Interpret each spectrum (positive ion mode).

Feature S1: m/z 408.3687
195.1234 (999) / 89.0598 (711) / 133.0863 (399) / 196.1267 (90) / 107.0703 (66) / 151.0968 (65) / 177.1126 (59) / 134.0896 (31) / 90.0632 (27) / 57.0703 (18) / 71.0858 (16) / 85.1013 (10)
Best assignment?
[M+NH4]+ of C22H46O5; a weak lead is 2-[2-[2-(2-tetradecoxyethoxy)ethoxy]ethoxy]ethanol, CCCCCCCCCCCCCCOCCOCCOCCOCCO or something close to it. Likely class: Organooxygen compounds. RT 7.5 min.
Ranked candidates for C22H46O5 [M+NH4]+: 2-[2-[2-(2-tetradecoxyethoxy)ethoxy]ethoxy]ethanol, CCCCCCCCCCCCCCOCCOCCOCCOCCO 64%; not listed 36%
Peaks: 107.0703: C4H11O3+; 151.0968: C6H15O4+; 195.1234: C8H19O5+

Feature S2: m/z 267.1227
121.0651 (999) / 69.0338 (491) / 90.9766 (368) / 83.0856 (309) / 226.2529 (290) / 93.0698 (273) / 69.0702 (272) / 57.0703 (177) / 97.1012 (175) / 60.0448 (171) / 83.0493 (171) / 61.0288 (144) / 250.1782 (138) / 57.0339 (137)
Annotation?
Best ion formula, uncertain: C14H19O5+. RT 5.4 min.
Peaks: 57.0339: C3H5O+; 57.0703: C4H9+; 61.0288: C2H5O2+; 69.0338: C4H5O+; 69.0702: C5H9+; 83.0493: C5H7O+; 83.0856: C6H11+; 93.0698: C7H9+; 97.1012: C7H13+; 121.0651: C8H9O+

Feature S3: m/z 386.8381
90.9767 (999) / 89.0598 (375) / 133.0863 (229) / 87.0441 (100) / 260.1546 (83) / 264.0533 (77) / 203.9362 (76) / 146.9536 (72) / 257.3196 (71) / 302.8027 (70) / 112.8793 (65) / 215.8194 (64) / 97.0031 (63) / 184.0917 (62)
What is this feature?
Small ions: 133.0863 C6H13O3+, 89.0598 C4H9O2+, 87.0441 C4H7O2+. Commonly read as 133.0863 (polyethylene glycol unit), 89.0598 (polyethylene glycol unit), though other structures fit. RT 8.7 min.

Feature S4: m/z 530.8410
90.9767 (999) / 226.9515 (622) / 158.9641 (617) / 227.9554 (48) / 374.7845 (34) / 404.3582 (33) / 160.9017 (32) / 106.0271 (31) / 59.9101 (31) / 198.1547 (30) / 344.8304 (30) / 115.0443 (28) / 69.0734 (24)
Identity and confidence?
Reads as salt cluster ion (C5H9O12Cl2Na7K+). RT 8.6 min.

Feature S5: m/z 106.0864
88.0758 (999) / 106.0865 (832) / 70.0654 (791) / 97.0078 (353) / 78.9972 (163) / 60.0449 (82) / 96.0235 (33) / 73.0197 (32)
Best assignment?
Likely Diethanolamine, OCCNCCO (C4H11NO2, [M+H]+). Likely class: Organonitrogen compounds. RT 0.7 min.
Ranked candidates for C4H11NO2 [M+H]+: Diethanolamine, OCCNCCO 89%; not listed 11%
Peaks: 60.0449: C2H6NO+ (C2H6O lost); 70.0654: C4H8N+ (2 H2O lost); 88.0758: C4H10NO+ (H2O lost); 106.0865: precursor

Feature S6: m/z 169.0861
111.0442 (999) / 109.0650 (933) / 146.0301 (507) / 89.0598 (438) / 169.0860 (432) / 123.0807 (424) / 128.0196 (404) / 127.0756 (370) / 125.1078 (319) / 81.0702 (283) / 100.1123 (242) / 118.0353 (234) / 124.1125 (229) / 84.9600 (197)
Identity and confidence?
Ion C9H13O3+, likely [M+H]+ of C9H12O3; structure open. RT 3.0 min.
Ranked candidates for C9H12O3 [M+H]+: 3,5-dimethyl-5-(2-oxopropyl)furan-2-one, CC(=O)CC1(C)C=C(C)C(=O)O1 19%; 3-methyl-2-(3-oxobutyl)-2H-furan-5-one, CC(=O)CCC1OC(=O)C=C1C 8%; CC(=O)CCC1=C(C)COC1=O (in silico) 7%; CC(=O)CC1OC(=O)C(C)=C1C (in silico) 3%; not listed 63%
Peaks: 81.0702: C6H9+ (C3H4O3 lost); 89.0598: C4H9O2+ (C5H4O lost); 109.0650: C7H9O+ (C2H4O2 lost); 111.0442: C6H7O2+ (C3H6O lost); 123.0807: C8H11O+ (CH2O2 lost); 127.0756: C7H11O2+ (C2H2O lost); 169.0860: precursor

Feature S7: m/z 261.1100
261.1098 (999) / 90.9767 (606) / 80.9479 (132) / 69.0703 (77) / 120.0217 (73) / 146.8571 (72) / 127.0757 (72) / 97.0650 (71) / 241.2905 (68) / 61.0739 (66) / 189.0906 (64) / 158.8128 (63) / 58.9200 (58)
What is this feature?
Ion formula C13H18NaO4+; adduct and structure open. Another ion of the same compound would help confirm this. RT 4.9 min.

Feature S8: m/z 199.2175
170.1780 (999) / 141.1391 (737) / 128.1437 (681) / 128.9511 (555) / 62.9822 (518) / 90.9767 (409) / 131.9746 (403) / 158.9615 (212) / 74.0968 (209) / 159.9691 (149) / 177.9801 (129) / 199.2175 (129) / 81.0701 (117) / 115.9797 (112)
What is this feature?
Small ions: 141.1391 C8H17N2+, 128.1437 C8H18N+, 74.0968 C4H12N+. Candidate ion formulas, none certain: C12H27N2+ (35% of fragment height). RT 6.0 min.

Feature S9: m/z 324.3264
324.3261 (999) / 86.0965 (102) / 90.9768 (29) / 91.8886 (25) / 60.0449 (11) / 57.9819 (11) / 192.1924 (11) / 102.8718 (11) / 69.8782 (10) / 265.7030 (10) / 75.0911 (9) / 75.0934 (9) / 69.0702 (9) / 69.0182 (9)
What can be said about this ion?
Ion C21H42NO+, likely [M+H]+ of C21H41NO; structure open. RT 8.6 min.
Ranked candidates: 1-piperidin-1-ylhexadecan-1-one, CCCCCCCCCCCCCCCC(=O)N1CCCCC1 as [M+H]+ 46%; N-[(2R)-1-hydroxy-3-methylbutan-2-yl]hexadecanamide, CCCCCCCCCCCCCCCC(=O)NC(CO)C(C)C as [M+H-H2O]+ 5%; not listed 49%
Peaks: 60.0449: C2H6NO+; 69.0702: C5H9+; 86.0965: C5H12N+; 324.3261: precursor

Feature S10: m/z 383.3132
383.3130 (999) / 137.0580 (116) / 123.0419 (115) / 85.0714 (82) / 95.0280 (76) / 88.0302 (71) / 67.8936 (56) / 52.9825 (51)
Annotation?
Ion formula C21H44NaO4+; adduct and structure open. Another ion of the same compound would help confirm this. RT 7.9 min.

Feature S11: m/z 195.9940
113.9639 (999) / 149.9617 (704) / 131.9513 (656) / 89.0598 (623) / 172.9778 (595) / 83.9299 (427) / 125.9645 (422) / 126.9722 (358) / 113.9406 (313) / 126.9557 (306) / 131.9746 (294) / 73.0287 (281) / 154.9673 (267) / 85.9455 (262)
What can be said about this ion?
Reads as inorganic or metal-containing ion. RT 9.1 min.

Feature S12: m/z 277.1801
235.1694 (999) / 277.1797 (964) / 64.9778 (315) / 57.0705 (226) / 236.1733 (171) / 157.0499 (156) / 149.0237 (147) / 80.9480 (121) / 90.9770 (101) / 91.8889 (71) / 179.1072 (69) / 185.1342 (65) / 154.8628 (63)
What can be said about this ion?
Best ion formula, uncertain: C17H25O3+. RT 6.6 min.
Ranked candidates for C17H24O3 [M+H]+: (2,6-ditert-butyl-4-formylphenyl) acetate, CC(=O)Oc1c(C(C)(C)C)cc(C=O)cc1C(C)(C)C 43%; (2,4-ditert-butyl-6-formylphenyl) acetate, CC(=O)Oc1c(C=O)cc(C(C)(C)C)cc1C(C)(C)C 5%; not listed 52%
Peaks: 57.0705: C4H9+; 149.0237: C8H5O3+; 179.1072: C11H15O2+ (C6H10O lost); 235.1694: C15H23O2+ (C2H2O lost); 277.1797: precursor

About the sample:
Acquired on: Q Exactive
Study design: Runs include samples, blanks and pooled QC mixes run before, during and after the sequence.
Study: Laboratory UC Berkeley Metabolomics
MassIVE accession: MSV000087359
